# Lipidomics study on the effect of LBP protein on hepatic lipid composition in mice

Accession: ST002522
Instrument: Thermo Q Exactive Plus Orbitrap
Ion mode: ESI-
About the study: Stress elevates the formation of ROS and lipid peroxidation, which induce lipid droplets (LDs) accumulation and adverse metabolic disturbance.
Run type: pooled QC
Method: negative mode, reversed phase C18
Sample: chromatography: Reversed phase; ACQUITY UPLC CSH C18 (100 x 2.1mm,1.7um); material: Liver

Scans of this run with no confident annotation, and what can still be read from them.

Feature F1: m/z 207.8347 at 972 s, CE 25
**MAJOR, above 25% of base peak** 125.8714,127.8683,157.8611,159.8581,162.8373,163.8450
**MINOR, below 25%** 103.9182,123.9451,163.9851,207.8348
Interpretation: Likely inorganic or metal-containing ion. Estimated probability 0.80.

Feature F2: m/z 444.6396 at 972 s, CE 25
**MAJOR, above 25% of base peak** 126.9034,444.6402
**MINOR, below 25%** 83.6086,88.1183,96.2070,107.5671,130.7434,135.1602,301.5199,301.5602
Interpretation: Likely inorganic or metal-containing ion. This scan alone may not settle the call. Estimated probability 0.78.

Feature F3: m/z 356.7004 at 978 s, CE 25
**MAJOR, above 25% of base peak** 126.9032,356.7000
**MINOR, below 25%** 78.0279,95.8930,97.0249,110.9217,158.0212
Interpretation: Likely inorganic or metal-containing ion. Estimated probability 0.65.

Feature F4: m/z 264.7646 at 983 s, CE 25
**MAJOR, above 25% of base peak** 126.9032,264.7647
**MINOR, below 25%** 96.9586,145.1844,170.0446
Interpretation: Likely inorganic or metal-containing ion. Estimated probability 0.65. The spectrum may be mixed.

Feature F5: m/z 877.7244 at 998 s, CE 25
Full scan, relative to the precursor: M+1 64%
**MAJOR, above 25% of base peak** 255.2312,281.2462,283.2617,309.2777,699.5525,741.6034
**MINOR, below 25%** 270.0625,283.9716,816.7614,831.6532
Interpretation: Ion formula probably C57H97O6-.
Peaks: 255.2312 = C16H31O2- | 281.2462 = C18H33O2- | 283.2617 = C18H35O2- | 309.2777 = C20H37O2- | 699.5525 = C44H75O6-

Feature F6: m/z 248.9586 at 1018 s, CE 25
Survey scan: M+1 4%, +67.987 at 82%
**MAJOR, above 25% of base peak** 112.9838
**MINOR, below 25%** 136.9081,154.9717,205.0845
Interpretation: Likely inorganic or metal-containing ion. Estimated probability 0.65.

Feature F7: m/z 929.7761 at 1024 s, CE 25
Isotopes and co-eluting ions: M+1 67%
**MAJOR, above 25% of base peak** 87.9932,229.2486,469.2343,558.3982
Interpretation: Composition C58H105O8-; not identified further. Much of the strong signal is not assigned to this ion.

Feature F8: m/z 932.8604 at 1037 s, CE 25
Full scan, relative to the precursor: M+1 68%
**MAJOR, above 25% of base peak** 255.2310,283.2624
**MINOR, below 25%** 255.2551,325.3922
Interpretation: Ion formula probably C59H114NO6-. This scan alone may not settle the call. Estimated probability 0.80.
Peaks: 255.2310 = C16H31O2- | 283.2624 = C18H35O2-

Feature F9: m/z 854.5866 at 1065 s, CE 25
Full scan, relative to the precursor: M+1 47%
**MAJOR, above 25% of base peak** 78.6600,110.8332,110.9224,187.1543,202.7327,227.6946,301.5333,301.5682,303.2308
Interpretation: Probably PC 38:4, C46H84NO8P, as [M+HCOO]-. Much of the strong signal is not assigned to this ion.

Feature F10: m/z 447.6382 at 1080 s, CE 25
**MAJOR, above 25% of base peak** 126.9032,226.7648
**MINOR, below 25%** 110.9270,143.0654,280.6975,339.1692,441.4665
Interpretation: Likely inorganic or metal-containing ion. Estimated probability 0.65.

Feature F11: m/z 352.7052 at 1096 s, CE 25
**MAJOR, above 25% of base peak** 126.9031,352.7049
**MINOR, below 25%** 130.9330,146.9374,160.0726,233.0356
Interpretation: Likely inorganic or metal-containing ion. Estimated probability 0.65.

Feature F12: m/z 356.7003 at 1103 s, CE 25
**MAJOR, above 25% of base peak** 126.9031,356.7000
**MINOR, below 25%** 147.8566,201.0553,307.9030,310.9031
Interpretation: Likely inorganic or metal-containing ion. Estimated probability 0.65.

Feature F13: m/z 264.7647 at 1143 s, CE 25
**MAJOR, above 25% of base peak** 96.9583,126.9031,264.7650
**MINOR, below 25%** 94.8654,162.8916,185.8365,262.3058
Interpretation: Likely inorganic or metal-containing ion. Estimated probability 0.65. The spectrum may be mixed.

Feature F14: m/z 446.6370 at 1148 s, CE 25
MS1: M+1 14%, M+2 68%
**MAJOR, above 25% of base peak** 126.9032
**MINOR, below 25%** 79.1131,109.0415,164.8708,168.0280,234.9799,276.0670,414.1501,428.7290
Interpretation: Likely inorganic or metal-containing ion. Estimated probability 0.65.

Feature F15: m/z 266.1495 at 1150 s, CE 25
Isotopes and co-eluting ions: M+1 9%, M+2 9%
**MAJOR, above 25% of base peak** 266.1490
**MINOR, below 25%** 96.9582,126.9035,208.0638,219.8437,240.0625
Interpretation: Ion formula probably C12H25O4S-. The selected precursor is its M+1 isotope peak.

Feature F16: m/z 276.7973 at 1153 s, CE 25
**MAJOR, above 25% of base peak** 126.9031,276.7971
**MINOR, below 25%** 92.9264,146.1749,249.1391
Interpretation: Likely inorganic or metal-containing ion. Estimated probability 0.65.

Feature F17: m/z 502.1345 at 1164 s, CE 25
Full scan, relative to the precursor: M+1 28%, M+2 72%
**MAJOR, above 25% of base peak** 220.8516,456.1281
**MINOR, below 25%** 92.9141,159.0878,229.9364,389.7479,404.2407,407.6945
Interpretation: Neutral losses: CH2O2 to 456.1281. No formula scored well. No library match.

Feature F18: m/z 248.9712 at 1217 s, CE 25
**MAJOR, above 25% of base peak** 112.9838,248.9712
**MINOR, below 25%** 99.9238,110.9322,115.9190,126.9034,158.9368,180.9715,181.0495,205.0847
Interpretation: Likely inorganic or metal-containing ion. Estimated probability 0.80. The spectrum may be mixed.

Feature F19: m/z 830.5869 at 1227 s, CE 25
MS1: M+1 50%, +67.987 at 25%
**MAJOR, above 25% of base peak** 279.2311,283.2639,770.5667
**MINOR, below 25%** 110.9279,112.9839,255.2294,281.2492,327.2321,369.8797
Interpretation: C45H85NO10P-; most likely C43H82NO8P as [M+CH3COO]-. No structure assigned. Likely class: Glycerophospholipids. This scan alone may not settle the call. Estimated probability 0.75.
Peaks: 279.2311 = C18H31O2- | 770.5667 = C43H81NO8P- (loss of C2H4O2)

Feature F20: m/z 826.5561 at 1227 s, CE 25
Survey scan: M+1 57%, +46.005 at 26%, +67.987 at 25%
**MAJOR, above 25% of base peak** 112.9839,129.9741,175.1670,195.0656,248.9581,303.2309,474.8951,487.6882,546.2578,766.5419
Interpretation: Ion formula probably C45H81NO10P-.

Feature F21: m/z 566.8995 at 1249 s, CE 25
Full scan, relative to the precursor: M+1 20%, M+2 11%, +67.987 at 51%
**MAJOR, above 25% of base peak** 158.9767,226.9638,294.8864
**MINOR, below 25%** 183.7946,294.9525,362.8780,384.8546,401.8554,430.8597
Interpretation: Likely inorganic or metal-containing ion. Estimated probability 0.80.

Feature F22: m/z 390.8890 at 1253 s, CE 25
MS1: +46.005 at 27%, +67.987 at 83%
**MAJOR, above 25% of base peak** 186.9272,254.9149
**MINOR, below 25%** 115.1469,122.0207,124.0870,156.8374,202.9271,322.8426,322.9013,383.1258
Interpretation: Likely inorganic or metal-containing ion. Estimated probability 0.80.

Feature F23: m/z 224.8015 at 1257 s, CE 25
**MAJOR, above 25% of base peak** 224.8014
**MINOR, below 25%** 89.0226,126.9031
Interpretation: Likely inorganic or metal-containing ion. This scan alone may not settle the call. Estimated probability 0.78.

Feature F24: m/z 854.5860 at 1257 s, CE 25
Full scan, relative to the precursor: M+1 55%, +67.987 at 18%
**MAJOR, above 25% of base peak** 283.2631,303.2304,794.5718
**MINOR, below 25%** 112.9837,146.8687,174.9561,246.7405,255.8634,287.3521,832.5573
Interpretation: C47H85NO10P-; most likely C46H84NO8P as [M+HCOO]-. No structure assigned.

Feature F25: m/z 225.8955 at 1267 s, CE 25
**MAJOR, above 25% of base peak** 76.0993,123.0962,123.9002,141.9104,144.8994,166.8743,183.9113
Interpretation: Likely inorganic or metal-containing ion. Estimated probability 0.65.

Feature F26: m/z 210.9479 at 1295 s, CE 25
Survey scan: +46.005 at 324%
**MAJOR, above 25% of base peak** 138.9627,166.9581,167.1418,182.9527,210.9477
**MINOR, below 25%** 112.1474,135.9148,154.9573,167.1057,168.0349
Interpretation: Likely inorganic or metal-containing ion. Estimated probability 0.80.

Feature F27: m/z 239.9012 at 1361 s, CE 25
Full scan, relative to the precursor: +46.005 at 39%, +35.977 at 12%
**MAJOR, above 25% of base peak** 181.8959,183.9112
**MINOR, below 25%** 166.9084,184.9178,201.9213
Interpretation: Likely inorganic or metal-containing ion. Estimated probability 0.80.

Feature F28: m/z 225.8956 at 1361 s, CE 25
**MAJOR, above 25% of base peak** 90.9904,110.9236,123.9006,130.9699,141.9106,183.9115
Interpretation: Likely inorganic or metal-containing ion. Estimated probability 0.65.

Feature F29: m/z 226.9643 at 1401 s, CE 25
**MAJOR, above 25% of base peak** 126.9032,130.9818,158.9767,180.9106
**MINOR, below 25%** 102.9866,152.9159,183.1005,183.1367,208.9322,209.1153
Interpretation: Likely inorganic or metal-containing ion. Estimated probability 0.80. The spectrum may be mixed.

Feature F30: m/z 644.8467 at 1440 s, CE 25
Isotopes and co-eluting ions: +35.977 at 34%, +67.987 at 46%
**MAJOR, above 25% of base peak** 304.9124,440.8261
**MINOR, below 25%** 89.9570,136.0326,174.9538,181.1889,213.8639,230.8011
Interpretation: Likely inorganic or metal-containing ion. This scan alone may not settle the call. Estimated probability 0.78.

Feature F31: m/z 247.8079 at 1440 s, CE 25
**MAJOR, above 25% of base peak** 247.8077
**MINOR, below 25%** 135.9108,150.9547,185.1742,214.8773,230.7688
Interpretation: Likely inorganic or metal-containing ion. Estimated probability 0.65.
